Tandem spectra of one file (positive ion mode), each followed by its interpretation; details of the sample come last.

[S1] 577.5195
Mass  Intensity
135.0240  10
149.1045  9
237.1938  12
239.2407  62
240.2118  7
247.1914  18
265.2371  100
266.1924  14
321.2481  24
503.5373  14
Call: Ion formula probably C37H69O4+. A better scan would help confirm this. RT = 45.6 min

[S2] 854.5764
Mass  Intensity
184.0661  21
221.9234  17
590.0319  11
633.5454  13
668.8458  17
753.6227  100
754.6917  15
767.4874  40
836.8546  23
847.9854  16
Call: Ion formula probably C43H85NO13P+. Another ion of the same compound would help confirm this. Some main peaks are unassigned, so the spectrum may be mixed. RT = 45.6 min

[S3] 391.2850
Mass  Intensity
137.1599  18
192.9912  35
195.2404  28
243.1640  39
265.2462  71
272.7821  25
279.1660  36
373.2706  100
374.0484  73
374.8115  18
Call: Ion formula probably C24H39O4+. A better scan would help confirm this. RT = 45.6 min

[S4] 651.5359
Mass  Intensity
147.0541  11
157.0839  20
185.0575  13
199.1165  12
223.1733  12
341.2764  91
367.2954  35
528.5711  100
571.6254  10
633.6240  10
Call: Ion formula C43H71O4+; adduct and structure open. A better scan would help confirm this. Some main peaks are unassigned, so the spectrum may be mixed. RT = 45.6 min

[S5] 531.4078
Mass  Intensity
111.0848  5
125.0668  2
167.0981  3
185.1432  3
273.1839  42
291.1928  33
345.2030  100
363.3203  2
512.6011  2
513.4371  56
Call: Ion formula probably C30H59O5S+. A better scan would help confirm this. Some main peaks are unassigned, so the spectrum may be mixed. RT = 45.7 min

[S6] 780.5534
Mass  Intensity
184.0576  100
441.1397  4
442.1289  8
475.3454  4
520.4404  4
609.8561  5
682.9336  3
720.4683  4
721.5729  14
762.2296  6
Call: Ion formula probably C44H79NO8P+. RT = 45.7 min

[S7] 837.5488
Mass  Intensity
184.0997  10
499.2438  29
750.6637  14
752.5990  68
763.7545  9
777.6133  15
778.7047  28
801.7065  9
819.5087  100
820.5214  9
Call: Ion formula probably C43H82O13P+. Another ion of the same compound would help confirm this. Some main peaks are unassigned, so the spectrum may be mixed. RT = 45.7 min

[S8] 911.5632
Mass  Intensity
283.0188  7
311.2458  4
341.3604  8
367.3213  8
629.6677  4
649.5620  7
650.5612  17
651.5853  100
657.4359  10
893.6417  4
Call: Tentatively the lipid PI 40:6 (C49H83O13P, [M+H]+). A better scan would help confirm this. (p = 0.66). RT = 45.8 min

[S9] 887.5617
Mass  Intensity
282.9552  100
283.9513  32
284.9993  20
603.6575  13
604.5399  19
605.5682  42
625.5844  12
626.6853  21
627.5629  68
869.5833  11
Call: Ion formula C45H85NaO13P+; adduct and structure open. A better scan would help confirm this. RT = 45.8 min

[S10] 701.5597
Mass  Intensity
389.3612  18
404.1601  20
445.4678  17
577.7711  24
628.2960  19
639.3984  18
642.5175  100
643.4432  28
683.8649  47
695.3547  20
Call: Ion formula probably C39H78N2O6P+. A better scan would help confirm this. RT = 45.9 min

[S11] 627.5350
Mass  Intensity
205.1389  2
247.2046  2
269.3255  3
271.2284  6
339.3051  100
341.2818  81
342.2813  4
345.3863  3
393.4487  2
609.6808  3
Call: Ion formula probably C41H71O4+. RT = 46.0 min

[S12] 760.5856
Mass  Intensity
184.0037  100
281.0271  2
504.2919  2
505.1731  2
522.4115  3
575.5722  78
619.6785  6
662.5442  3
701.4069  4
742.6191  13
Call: Ion formula probably C42H83NO8P+. A better scan would help confirm this. RT = 46.0 min

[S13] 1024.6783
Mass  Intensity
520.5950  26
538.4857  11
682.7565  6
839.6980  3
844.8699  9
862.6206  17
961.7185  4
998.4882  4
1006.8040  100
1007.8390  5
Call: Ion formula probably C52H98NO18+. A better scan would help confirm this. Some main peaks are unassigned, so the spectrum may be mixed. RT = 46.1 min

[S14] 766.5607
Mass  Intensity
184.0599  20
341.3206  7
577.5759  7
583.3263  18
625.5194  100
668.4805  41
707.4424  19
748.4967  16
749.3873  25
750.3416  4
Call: Ion formula probably C40H81NO10P+. A better scan would help confirm this. (p = 0.72). RT = 46.3 min

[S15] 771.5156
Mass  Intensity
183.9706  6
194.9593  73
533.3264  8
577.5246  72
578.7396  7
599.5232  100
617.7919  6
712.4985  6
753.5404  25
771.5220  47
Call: Ion formula probably C40H77NaO10P+. A better scan would help confirm this. RT = 46.4 min

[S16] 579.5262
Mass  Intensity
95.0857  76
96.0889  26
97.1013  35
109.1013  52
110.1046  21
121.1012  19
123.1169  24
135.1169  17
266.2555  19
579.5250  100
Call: Low-mass fragments fit 135.1169 C10H15+, 123.1169 C9H15+, 121.1012 C9H13+, 109.1013 C8H13+, 97.1013 C7H13+, 95.0857 C7H11+. No confident formula. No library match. RT = 46.4 min

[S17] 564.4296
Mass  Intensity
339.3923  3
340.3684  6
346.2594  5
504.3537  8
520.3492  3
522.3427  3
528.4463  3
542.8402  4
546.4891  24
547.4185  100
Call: Ion formula C30H62NO6S+; adduct and structure open. A better scan would help confirm this. RT = 46.5 min

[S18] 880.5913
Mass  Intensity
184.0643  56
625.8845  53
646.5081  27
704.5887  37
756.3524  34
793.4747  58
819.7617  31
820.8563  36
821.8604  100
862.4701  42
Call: Ion formula probably C45H87NO13P+. RT = 46.5 min

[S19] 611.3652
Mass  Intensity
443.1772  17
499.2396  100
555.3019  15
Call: Neutral losses: C4H8 to 555.3019. Assigned ions: 555.3019 C36H44O3P+, 499.2396 C32H36O3P+, 443.1772 C28H28O3P+. Ion formula probably C40H52O3P+. Class: Benzene and substituted derivatives. (p = 0.66). RT = 46.5 min.
Possible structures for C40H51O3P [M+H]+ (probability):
- CC(C)(C)c1ccc(OP(Oc2ccc(-c3ccccc3)cc2)Oc2ccc(C(C)(C)C)cc2C(C)(C)C)c(C(C)(C)C)c1 (in silico) (0.10)
- something else (0.90)

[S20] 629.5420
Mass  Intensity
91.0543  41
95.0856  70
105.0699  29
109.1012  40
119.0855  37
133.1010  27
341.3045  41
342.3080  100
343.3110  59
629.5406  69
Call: Low-mass fragments fit 133.1010 C10H13+, 119.0855 C9H11+, 109.1012 C8H13+, 105.0699 C8H9+, 95.0856 C7H11+, 91.0543 C7H7+. No confident formula. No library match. RT = 46.5 min

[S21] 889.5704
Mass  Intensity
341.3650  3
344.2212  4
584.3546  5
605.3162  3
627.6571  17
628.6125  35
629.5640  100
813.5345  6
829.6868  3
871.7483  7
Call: Tentatively the lipid PI 38:4 (C47H83O13P, [M+H]+). The selected precursor is its M+2 isotope peak. (p = 0.57). RT = 46.6 min

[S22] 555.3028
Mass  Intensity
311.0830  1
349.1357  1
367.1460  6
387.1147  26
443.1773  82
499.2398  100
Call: Neutral losses: C4H8 to 499.2398. Likely formula C36H43O3P ([M+H]+, ion C36H44O3P+). Class: Benzene and substituted derivatives. (p = 0.86). RT = 46.7 min

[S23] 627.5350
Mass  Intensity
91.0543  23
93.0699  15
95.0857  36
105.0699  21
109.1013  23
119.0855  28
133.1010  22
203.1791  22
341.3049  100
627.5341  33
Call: Peaks explained: 341.3049 C21H41O3+, 203.1791 C15H23+, 119.0855 C9H11+, 109.1013 C8H13+, 95.0857 C7H11+, 91.0543 C7H7+. Ion formula probably C41H71O4+. RT = 47.0 min

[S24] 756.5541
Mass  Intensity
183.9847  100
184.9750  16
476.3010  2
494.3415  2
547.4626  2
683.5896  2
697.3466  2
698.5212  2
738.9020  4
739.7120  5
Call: Ion formula C42H79NO8P+; adduct and structure open. A better scan would help confirm this. Some main peaks are unassigned, so the spectrum may be mixed. RT = 47.0 min

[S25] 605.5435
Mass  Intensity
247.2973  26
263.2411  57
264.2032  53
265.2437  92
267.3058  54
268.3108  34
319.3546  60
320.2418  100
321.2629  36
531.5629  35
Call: No confident formula. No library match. RT = 47.0 min

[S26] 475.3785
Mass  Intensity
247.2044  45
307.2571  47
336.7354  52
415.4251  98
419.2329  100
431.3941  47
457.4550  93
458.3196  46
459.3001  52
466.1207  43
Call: Ion formula probably C30H51O4+. A better scan would help confirm this. RT = 47.1 min

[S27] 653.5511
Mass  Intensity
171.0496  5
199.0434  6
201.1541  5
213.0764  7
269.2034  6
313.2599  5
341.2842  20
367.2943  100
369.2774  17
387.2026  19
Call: Ion formula C43H73O4+; adduct and structure open. A better scan would help confirm this. Some main peaks are unassigned, so the spectrum may be mixed. RT = 47.1 min

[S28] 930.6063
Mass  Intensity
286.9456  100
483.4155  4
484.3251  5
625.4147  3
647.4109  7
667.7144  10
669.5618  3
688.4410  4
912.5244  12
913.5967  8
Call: Ion formula probably C49H89NO13P+. A better scan would help confirm this. (p = 0.71). RT = 47.1 min

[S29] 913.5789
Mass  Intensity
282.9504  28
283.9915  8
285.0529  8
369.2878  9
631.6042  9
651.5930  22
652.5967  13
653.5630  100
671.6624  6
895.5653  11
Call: Neutral losses: H2O to 895.5653. Tentatively the lipid PI 40:5 (C49H85O13P, [M+H]+). A better scan would help confirm this. (p = 0.70). RT = 47.1 min

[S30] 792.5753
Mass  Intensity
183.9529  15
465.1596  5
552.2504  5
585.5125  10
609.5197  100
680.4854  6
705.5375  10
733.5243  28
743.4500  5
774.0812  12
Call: Tentatively the lipid PS 36:0 (C42H82NO10P, [M+H]+). (p = 0.56). RT = 47.3 min

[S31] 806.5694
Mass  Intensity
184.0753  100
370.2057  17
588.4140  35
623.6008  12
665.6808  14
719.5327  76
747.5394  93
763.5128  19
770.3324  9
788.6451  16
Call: Likely formula C46H80NO8P ([M+H]+, ion C46H81NO8P+). RT = 47.5 min

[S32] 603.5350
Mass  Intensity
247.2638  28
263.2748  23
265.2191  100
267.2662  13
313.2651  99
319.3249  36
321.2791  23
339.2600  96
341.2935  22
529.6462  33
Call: Ion formula probably C39H71O4+. RT = 47.5 min

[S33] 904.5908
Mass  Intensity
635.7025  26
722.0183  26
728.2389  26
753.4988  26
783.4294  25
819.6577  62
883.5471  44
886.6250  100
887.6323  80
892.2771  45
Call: Ion formula probably C47H87NO13P+. Some main peaks are unassigned, so the spectrum may be mixed. RT = 47.5 min

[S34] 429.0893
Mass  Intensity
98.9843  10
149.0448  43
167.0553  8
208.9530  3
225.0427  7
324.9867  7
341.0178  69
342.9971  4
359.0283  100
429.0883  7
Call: Reads as siloxane background ion. (p = 0.95). RT = 47.6 min

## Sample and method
Source: Homo sapiens
Instrument: LTQ Orbitrap Velos
Material: cultured lung cells, lipid extract
Time: 7 h
Extract: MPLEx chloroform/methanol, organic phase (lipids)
Treatment: pandemic H1N1 influenza virus (Cal04)
Method: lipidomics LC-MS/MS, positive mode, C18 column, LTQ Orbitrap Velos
Strain: Calu-3
Project: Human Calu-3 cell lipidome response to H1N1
